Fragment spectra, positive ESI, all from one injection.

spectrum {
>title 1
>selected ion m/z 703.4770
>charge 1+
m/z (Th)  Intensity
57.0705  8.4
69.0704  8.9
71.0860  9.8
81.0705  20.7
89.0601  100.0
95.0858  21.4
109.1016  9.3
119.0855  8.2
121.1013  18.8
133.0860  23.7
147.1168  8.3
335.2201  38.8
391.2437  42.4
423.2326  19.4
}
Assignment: Small ions: 119.0855 C9H11+, 109.1016 C8H13+, 95.0858 C7H11+, 89.0601 C4H9O2+, 81.0705 C6H9+, 71.0860 C5H11+, 69.0704 C5H9+, 57.0705 C4H9+. Possible markers: 89.0601 (polyethylene glycol unit). Elutes at 462 s.

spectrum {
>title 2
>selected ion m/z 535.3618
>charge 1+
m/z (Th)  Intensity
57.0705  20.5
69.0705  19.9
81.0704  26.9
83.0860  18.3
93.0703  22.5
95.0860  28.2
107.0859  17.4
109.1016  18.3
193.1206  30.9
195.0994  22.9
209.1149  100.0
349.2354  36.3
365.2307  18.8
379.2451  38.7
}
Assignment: Small ions: 109.1016 C8H13+, 107.0859 C8H11+, 95.0860 C7H11+, 93.0703 C7H9+, 83.0860 C6H11+, 81.0704 C6H9+, 69.0705 C5H9+, 57.0705 C4H9+. Elutes at 462 s.

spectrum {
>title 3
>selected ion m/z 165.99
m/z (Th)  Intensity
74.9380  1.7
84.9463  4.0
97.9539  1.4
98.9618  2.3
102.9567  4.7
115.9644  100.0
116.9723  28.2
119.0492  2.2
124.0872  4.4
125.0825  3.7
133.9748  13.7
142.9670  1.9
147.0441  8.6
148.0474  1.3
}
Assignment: Reads as inorganic or metal-containing ion. Estimated probability 0.80. Elutes at 462 s.

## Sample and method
Sample origin: Euphorbiaceae
Mass spectrometer: Q-Exactive Plus
Preparation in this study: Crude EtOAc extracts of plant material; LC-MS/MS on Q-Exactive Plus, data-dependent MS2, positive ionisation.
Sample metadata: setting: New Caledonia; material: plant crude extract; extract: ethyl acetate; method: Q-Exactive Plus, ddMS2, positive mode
Project: New Caledonian Euphorbiaceae part2
MassIVE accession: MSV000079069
